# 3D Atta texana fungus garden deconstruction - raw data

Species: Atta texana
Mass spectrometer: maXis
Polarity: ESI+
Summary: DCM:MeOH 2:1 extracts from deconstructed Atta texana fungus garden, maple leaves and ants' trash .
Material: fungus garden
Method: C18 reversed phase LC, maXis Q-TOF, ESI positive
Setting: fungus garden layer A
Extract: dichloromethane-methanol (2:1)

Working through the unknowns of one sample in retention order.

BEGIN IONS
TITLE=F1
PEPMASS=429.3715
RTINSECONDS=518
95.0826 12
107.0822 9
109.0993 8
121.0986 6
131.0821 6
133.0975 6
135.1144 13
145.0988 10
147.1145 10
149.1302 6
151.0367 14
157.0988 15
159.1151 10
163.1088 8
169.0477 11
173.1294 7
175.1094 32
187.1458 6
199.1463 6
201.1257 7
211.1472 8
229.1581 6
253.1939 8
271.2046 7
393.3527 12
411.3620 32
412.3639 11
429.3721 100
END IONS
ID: The ion is C29H49O2+. A better scan would help confirm this.

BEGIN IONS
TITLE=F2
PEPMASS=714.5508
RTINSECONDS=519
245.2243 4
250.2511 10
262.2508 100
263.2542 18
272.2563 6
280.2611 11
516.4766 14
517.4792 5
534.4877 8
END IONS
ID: Tentative composition C40H76NO9+. A better scan would help confirm this.

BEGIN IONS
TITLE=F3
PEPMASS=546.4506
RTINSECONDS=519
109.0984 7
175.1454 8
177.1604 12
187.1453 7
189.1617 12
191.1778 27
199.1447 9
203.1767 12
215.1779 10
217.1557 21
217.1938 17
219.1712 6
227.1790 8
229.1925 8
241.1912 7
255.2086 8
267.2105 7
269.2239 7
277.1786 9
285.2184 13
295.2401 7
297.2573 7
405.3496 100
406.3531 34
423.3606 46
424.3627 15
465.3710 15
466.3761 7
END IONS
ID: C34H60NO4+; most likely C34H56O4 as [M+NH4]+. No structure assigned. Much of the strong signal is not assigned to this ion.

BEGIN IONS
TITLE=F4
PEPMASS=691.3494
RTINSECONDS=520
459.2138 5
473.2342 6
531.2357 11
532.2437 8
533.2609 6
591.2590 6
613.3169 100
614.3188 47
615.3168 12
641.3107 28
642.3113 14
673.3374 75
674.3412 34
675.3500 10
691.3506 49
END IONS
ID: Tentative composition C41H47N4O6+. Estimated probability 0.64.
Peak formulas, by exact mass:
531.2357 = C30H33N3O6+•
532.2437 = C30H34N3O6+
533.2609 = C38H33N2O+
591.2590 = C35H35N4O5+
613.3169 = C39H41N4O3+
615.3168 = C35H43N4O6+
641.3107 = C40H41N4O4+
673.3374 = C41H45N4O5+
691.3506 = C41H47N4O6+ (precursor)

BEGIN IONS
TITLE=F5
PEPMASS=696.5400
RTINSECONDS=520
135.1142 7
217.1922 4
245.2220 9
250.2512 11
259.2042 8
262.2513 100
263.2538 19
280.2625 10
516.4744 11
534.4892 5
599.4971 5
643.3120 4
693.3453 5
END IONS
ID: The ion is C40H74NO8+. A better scan would help confirm this.

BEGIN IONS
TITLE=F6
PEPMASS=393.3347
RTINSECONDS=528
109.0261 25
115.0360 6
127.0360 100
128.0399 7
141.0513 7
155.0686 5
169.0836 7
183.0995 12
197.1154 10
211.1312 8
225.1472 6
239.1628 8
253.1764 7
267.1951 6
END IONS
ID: Tentative composition C25H45O3+. A better scan would help confirm this. Much of the strong signal is not assigned to this ion.

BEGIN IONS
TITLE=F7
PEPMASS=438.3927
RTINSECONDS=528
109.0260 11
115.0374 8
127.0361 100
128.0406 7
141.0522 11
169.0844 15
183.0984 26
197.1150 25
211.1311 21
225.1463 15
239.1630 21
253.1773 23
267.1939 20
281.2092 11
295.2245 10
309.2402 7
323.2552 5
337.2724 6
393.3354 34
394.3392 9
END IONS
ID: Tentative composition C27H52NO3+. A better scan would help confirm this. Much of the strong signal is not assigned to this ion.

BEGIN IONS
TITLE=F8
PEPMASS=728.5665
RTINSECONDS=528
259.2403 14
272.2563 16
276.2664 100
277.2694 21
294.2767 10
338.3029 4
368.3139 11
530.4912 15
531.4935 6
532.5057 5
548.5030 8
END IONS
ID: The ion is C41H78NO9+. A better scan would help confirm this.

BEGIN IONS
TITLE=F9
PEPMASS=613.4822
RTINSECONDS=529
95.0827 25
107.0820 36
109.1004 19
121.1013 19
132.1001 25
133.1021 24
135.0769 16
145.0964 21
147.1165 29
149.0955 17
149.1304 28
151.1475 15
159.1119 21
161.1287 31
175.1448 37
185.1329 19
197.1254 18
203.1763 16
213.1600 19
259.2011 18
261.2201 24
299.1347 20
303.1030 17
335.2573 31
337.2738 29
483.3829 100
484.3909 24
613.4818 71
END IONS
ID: Tentative composition C39H65O5+.

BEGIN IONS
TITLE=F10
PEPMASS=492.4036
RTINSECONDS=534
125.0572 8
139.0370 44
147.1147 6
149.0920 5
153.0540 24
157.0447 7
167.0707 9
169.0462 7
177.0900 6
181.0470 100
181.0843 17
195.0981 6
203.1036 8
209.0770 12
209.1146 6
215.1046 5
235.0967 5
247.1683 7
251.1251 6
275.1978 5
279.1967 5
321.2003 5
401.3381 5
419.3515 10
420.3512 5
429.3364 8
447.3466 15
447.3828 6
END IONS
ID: Tentative composition C30H54NO4+. Much of the strong signal is not assigned to this ion.

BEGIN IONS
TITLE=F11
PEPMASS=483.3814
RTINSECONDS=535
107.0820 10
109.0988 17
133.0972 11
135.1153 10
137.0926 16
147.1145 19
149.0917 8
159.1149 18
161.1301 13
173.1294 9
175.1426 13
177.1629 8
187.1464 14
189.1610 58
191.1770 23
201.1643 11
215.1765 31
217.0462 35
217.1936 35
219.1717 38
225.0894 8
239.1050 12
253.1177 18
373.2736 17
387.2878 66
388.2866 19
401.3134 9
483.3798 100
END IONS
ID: Small ions: 149.0917 C5H13N2O3+, 133.0972 C5H13N2O2+.

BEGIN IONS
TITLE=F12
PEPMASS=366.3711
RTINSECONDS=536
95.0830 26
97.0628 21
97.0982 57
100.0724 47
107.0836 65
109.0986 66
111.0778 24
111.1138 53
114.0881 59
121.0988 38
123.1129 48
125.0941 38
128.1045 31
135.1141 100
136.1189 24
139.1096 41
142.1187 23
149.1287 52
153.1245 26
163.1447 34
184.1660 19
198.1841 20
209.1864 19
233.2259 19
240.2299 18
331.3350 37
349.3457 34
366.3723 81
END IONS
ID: Losses from the precursor: NH3 to 349.3457, H2O + NH3 to 331.3350.

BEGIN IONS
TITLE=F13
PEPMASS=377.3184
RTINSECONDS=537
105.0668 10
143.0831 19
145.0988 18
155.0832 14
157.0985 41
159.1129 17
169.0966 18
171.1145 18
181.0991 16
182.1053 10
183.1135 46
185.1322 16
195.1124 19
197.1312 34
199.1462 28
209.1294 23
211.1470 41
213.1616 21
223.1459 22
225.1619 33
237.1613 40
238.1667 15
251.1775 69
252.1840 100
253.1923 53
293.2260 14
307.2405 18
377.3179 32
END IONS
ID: Tentative composition C28H41+. A better scan would help confirm this. Much of the strong signal is not assigned to this ion.

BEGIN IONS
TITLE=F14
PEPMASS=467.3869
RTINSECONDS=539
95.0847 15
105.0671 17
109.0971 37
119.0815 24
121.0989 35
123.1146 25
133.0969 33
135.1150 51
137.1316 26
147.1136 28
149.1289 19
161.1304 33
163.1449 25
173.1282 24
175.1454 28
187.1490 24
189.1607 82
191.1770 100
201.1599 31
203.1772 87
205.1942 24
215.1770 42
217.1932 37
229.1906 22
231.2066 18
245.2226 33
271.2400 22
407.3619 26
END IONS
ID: Tentative composition C32H51O2+. A better scan would help confirm this. Much of the strong signal is not assigned to this ion.

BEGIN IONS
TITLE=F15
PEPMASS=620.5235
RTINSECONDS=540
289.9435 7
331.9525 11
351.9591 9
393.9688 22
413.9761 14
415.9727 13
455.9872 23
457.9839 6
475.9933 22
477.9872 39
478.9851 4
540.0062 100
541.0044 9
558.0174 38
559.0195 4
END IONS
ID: Tentative composition C38H70NO5+. Much of the strong signal is not assigned to this ion.

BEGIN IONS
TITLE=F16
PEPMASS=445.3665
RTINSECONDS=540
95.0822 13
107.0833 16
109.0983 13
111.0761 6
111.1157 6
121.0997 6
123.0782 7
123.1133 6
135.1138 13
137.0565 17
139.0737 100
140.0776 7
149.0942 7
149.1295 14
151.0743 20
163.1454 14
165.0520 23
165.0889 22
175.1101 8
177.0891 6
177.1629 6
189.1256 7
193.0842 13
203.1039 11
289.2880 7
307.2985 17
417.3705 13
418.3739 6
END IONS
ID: Tentative composition C29H49O3+. A better scan would help confirm this. Much of the strong signal is not assigned to this ion.

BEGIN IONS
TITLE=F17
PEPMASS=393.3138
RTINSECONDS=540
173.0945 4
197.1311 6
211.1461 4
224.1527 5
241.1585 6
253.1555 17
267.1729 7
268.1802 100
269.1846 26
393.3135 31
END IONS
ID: Tentative composition C28H41O+. A better scan would help confirm this.

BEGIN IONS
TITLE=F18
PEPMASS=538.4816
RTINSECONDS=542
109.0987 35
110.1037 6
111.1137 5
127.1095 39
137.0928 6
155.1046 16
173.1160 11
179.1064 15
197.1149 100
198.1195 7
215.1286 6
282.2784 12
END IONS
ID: Tentative composition C33H64NO4+. A better scan would help confirm this. Much of the strong signal is not assigned to this ion.

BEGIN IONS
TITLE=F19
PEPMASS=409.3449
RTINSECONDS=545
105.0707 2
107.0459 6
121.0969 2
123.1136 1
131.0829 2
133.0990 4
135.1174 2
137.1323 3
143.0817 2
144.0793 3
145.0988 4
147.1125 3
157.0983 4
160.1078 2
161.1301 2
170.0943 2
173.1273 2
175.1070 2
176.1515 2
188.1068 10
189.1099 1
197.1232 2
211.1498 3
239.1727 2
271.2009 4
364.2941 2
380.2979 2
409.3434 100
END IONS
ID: Small ions: 160.1078 C6H14N3O2+, 147.1125 C6H15N2O2+, 143.0817 C6H11N2O2+, 137.1323 C10H17+, 135.1174 C10H15+, 121.0969 C4H13N2O2+.
